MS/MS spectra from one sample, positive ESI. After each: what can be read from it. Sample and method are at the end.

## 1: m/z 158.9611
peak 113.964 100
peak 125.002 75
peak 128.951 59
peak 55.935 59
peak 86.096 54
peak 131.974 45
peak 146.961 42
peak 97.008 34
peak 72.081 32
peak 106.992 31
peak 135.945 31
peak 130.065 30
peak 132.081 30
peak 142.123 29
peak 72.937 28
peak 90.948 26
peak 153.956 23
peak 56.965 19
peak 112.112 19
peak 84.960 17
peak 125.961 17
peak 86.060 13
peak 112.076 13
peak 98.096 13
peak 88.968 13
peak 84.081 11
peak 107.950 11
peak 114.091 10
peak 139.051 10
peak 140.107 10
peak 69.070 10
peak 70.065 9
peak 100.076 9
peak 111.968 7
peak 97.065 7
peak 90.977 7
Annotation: Reads as inorganic or metal-containing ion. Confidence 0.80. RT = 1.0 min

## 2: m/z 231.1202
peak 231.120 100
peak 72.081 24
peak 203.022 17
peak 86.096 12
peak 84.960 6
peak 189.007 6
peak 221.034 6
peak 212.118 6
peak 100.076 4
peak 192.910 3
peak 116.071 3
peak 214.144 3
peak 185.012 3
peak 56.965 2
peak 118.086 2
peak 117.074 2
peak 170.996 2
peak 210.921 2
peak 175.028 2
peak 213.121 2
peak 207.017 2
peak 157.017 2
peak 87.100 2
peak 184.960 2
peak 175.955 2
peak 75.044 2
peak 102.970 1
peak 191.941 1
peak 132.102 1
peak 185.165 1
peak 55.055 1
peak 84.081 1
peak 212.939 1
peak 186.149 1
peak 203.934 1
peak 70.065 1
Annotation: Low-mass fragments fit 100.076 C5H10NO+, 86.096 C5H12N+, 84.081 C5H10N+, 75.044 C3H7O2+, 72.081 C4H10N+, 55.055 C4H7+. Possible markers: 86.096 (leucine or isoleucine immonium). Formula: undetermined. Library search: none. RT = 1.1 min

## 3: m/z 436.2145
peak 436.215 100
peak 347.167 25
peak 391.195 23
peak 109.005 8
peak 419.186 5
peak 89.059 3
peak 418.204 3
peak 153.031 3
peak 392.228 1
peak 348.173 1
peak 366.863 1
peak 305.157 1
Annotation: Best ion formula, uncertain: C17H35NNaO10+. Confidence 0.51. RT = 1.0 min.
Peak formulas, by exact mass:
  89.059: C4H9O2+
  305.157: C12H26NaO7+
  347.167: C14H28NaO8+ loss of C3H7NO2
  391.195: C16H32NaO9+ loss of CH3NO
  418.204: C17H33NNaO9+ loss of H2O
  436.215: C17H35NNaO10+ (precursor)

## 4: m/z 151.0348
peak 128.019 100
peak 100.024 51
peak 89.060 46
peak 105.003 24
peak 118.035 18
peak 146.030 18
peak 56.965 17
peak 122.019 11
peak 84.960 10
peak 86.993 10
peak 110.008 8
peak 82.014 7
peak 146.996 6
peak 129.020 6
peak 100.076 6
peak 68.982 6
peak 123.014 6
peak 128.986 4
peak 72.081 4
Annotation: Likely magnesium adduct ion: MgC5H7N2O2+. Confidence 0.79. RT = 1.1 min

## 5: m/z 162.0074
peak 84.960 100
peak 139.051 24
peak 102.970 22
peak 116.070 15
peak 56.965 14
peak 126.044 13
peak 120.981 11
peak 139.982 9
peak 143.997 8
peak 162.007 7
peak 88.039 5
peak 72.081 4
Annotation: Reads as metal adduct ion. Confidence 0.64. RT = 1.1 min

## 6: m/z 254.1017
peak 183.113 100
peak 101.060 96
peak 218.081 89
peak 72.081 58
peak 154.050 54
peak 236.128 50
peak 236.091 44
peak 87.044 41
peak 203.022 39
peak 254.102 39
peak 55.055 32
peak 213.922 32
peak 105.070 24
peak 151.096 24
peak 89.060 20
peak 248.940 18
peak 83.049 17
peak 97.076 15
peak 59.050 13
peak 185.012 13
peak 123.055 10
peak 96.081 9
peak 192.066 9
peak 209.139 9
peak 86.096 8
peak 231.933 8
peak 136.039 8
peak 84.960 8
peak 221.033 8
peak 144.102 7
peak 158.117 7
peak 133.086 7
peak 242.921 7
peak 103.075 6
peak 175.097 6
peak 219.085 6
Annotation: Best ion formula, uncertain: C12H16NO5+. Confidence 0.59. RT = 1.1 min.
Peak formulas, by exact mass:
  55.055: C4H7+
  59.050: C3H7O+
  72.081: C4H10N+
  83.049: C5H7O+
  86.096: C5H12N+
  87.044: C4H7O2+
  89.060: C4H9O2+
  96.081: C6H10N+
  101.060: C5H9O2+
  103.075: C5H11O2+
  105.070: C8H9+
  136.039: C7H6NO2+
  154.050: C7H8NO3+
  192.066: C10H10NO3+ loss of C2H6O2
  218.081: C12H12NO3+ loss of 2 H2O
  236.091: C12H14NO4+ loss of H2O
  254.102: C12H16NO5+ (precursor)

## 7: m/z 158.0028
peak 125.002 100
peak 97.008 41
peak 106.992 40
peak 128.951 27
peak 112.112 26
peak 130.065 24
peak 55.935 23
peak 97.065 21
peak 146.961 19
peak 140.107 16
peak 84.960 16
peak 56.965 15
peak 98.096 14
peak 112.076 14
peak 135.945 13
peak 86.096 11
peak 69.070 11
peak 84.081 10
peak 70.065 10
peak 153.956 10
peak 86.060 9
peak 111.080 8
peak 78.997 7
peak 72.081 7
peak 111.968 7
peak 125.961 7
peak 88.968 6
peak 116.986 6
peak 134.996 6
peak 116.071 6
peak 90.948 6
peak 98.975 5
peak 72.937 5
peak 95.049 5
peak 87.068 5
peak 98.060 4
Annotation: Formula: undetermined. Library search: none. RT = 1.1 min

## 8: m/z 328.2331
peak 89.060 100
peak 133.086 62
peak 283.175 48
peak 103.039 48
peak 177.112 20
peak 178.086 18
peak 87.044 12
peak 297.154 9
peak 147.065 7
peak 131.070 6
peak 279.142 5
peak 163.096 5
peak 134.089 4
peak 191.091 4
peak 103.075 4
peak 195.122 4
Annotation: C14H34NO7+; most likely C14H30O7 as [M+NH4]+. No structure assigned. Confidence 0.87. RT = 1.0 min.
Peak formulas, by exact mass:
  87.044: C4H7O2+
  89.060: C4H9O2+
  103.039: C4H7O3+
  103.075: C5H11O2+
  131.070: C6H11O3+
  147.065: C6H11O4+
  163.096: C7H15O4+
  177.112: C8H17O4+
  195.122: C8H19O5+
  283.175: C12H27O7+ loss of C2H7N
Structure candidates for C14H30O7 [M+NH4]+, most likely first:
  CCOCCOCCOCCOCCOCCOCCO, p=38%
  CCC(O)COCCOCCOCCOCCOCCO, p=4%
  other, p=58%

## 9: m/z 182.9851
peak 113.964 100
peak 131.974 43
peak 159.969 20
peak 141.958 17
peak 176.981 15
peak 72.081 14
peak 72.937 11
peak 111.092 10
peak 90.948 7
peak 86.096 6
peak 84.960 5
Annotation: Reads as inorganic or metal-containing ion. Confidence 0.80. RT = 1.0 min

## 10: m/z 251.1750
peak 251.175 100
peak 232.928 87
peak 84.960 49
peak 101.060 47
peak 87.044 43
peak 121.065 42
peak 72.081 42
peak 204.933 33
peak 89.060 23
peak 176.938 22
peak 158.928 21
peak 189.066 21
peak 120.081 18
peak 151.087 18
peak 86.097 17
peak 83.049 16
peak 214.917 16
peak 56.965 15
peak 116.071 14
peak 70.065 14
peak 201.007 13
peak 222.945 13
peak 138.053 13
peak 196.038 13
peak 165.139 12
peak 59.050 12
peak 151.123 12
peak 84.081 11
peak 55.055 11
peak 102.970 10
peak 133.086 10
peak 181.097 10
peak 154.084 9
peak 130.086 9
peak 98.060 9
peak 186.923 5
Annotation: Best ion formula, uncertain: C14H23N2O2+. Another ion of the same compound would help confirm this. Confidence 0.58. RT = 1.0 min.
Peak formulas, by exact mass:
  55.055: C4H7+
  59.050: C3H7O+
  70.065: C4H8N+
  72.081: C4H10N+
  83.049: C5H7O+
  84.081: C5H10N+
  86.097: C5H12N+
  87.044: C4H7O2+
  98.060: C5H8NO+
  101.060: C5H9O2+
  116.071: C5H10NO2+
  120.081: C8H10N+
  121.065: C8H9O+
  130.086: C6H12NO2+
  151.087: C8H11N2O+
  151.123: C9H15N2+
  165.139: C10H17N2+ loss of C4H6O2
  181.097: C9H13N2O2+ loss of C5H10
  251.175: C14H23N2O2+ (precursor)

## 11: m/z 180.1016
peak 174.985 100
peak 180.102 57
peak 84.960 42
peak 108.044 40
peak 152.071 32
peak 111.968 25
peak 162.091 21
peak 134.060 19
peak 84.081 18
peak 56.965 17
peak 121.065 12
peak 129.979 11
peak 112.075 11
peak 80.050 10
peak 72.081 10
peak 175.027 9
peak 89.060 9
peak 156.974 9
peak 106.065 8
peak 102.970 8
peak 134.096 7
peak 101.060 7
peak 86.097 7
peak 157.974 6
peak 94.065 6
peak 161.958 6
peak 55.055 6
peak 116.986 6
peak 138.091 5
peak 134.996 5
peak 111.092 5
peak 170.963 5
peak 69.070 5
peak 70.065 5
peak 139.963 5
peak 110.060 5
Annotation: C10H14NO2+; most likely C10H13NO2 as [M+H]+. No structure assigned. RT = 1.1 min

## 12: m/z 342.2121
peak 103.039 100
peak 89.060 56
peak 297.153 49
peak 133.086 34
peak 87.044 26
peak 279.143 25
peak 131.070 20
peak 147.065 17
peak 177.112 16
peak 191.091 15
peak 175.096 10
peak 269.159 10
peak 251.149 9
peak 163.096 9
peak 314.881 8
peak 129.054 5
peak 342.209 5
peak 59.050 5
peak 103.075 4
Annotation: [M+NH4]+ of C14H28O8; a weak lead is CCOC(=O)COCCOCCOCCOCCOCCO or something close to it. Confidence 0.51. RT = 1.1 min.
Peak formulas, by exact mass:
  59.050: C3H7O+
  87.044: C4H7O2+
  89.060: C4H9O2+
  103.039: C4H7O3+
  103.075: C5H11O2+
  129.054: C6H9O3+
  131.070: C6H11O3+
  147.065: C6H11O4+
  163.096: C7H15O4+
  175.096: C8H15O4+
  177.112: C8H17O4+
  251.149: C11H23O6+ loss of C3H9NO2
  269.159: C11H25O7+ loss of C3H7NO
  279.143: C12H23O7+ loss of C2H9NO
  297.153: C12H25O8+ loss of C2H7N
  342.209: C14H32NO8+ (precursor)
Structure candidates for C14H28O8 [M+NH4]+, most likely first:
  CCOC(=O)COCCOCCOCCOCCOCCO, p=42%
  other, p=58%

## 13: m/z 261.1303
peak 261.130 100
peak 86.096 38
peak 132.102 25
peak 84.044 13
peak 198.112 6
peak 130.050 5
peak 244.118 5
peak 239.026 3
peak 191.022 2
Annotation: Low-mass fragments fit 132.102 C6H14NO2+, 86.096 C5H12N+, 84.044 C4H6NO+. Possible markers: 86.096 (leucine or isoleucine immonium), 84.044 (glutamate or glutamine fragment). Formula: undetermined. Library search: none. RT = 1.1 min

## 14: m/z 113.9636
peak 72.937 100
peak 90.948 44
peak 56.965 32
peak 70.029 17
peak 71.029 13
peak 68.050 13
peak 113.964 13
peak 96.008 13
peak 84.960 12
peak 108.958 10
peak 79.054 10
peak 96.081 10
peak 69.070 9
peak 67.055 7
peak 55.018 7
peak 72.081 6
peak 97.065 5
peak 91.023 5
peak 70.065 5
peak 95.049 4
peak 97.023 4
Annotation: Likely iron adduct ion: FeC2H4NO+. Confidence 0.97. RT = 1.1 min

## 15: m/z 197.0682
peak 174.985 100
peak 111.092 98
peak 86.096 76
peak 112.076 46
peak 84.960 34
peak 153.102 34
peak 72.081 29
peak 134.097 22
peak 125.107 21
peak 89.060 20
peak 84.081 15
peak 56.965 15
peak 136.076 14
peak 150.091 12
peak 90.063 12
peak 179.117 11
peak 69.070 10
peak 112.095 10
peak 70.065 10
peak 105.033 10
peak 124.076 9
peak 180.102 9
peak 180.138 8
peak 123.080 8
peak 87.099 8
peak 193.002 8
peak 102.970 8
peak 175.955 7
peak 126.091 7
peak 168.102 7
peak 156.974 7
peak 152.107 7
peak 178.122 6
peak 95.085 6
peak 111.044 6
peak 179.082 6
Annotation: Best ion formula, uncertain: C10H10N2NaO+. Another ion of the same compound would help confirm this. Some main peaks are unassigned, so the spectrum may be mixed. RT = 1.1 min

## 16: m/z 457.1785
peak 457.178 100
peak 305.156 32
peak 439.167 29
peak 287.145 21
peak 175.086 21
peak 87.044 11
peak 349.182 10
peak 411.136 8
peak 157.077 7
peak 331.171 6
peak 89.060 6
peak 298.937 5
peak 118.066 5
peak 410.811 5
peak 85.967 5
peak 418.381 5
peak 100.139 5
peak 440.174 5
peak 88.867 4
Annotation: Best ion formula, uncertain: C18H30N2NaO10+. Another ion of the same compound would help confirm this. Confidence 0.56. RT = 1.1 min.
Peak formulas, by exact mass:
  87.044: C4H7O2+
  89.060: C4H9O2+
  118.066: C8H8N+
  157.077: C10H9N2+
  175.086: C10H11N2O+
  305.156: C12H26NaO7+
  331.171: C11H27N2O9+
  411.136: C16H24N2NaO9+ loss of C2H6O
  439.167: C18H28N2NaO9+ loss of H2O
  440.174: C18H29N2NaO9+•
  457.178: C18H30N2NaO10+ (precursor)

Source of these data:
Sample origin: Homo sapiens
Mass spectrometer: Q Exactive
Study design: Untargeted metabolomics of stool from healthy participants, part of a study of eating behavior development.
Method: C18 RP-UHPLC, Q Exactive, positive mode
Material: stool
Clinical group: healthy
Extract: ethanol-water (9:1)
Data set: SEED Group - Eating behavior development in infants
